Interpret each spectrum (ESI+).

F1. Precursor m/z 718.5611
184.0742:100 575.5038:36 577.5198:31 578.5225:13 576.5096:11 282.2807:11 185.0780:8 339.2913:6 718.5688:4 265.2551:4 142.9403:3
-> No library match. Formula candidates: C41H77NNaO7+ (score 0.09, explains 94%). RT = 9.3 min

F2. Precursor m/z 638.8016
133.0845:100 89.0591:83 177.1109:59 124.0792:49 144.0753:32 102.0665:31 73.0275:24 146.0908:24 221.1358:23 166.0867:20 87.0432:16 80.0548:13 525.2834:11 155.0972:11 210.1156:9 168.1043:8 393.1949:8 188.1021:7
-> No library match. No confident formula. By mass alone: 89.0591 C4H9O2+, 87.0432 C4H7O2+, 73.0275 C3H5O2+. Often a marker: 89.0591 (polyethylene glycol unit); isomers are possible. RT = 5.2 min

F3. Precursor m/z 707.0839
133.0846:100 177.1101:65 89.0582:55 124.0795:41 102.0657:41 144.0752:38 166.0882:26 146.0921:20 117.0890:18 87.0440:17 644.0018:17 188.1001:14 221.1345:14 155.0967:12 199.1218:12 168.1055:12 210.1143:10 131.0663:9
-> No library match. No confident formula. By mass alone: 146.0921 C5H12N3O2+, 102.0657 C3H8N3O+, 87.0440 C4H7O2+. RT = 5.2 min

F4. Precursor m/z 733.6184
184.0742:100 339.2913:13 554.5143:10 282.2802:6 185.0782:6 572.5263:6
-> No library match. Formula candidates: C41H86N2O6P+ (score 0.10, explains 87%). RT = 9.2 min

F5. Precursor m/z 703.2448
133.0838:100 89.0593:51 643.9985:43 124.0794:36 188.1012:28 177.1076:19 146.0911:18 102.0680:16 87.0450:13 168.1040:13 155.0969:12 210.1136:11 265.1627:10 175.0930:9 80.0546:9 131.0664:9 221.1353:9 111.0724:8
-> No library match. No confident formula. By mass alone: 89.0593 C4H9O2+, 87.0450 C4H7O2+. Often a marker: 89.0593 (polyethylene glycol unit); isomers are possible. RT = 5.2 min

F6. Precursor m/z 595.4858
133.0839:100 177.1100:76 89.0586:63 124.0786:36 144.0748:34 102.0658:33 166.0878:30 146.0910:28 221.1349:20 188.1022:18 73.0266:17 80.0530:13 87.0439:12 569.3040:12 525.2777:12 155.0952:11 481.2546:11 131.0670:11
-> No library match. No confident formula. By mass alone: 102.0658 C3H8N3O+, 87.0439 C4H7O2+. RT = 5.2 min

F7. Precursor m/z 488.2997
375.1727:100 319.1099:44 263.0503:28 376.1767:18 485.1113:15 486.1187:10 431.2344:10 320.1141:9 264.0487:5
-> Best ion formula, uncertain: C29H44O4P+. The selected precursor is its M+1 isotope peak. Estimated probability 0.67. RT = 7.7 min

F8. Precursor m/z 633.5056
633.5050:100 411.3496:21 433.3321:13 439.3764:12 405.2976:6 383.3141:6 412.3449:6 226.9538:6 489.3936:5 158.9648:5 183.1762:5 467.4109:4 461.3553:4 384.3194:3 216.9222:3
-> Ion C37H70NaO6+, likely [M+Na]+ of C37H70O6; structure open. A better scan would help confirm this. Estimated probability 0.77. RT = 12.1 min.
Fragment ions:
633.5050: C37H70NaO6+ (precursor)
489.3936: C29H54NaO4+ (C8H16O2 lost)
433.3321: C25H46NaO4+
411.3496: C25H47O4+
405.2976: C23H42NaO4+
183.1762: C12H23O+

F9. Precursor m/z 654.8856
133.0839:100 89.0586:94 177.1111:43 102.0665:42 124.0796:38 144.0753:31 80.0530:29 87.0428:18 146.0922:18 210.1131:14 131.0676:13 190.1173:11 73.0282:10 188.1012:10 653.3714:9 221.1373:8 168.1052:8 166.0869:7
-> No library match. No confident formula. By mass alone: 146.0922 C5H12N3O2+, 73.0282 C3H5O2+. RT = 5.2 min

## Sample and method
Organism: Homo sapiens
Mass spectrometer: maXis
Material: saliva
Time: time point 5
Method: Vials
Extract: methanol
Project: SEED - Saliva Metabolomics
Accession: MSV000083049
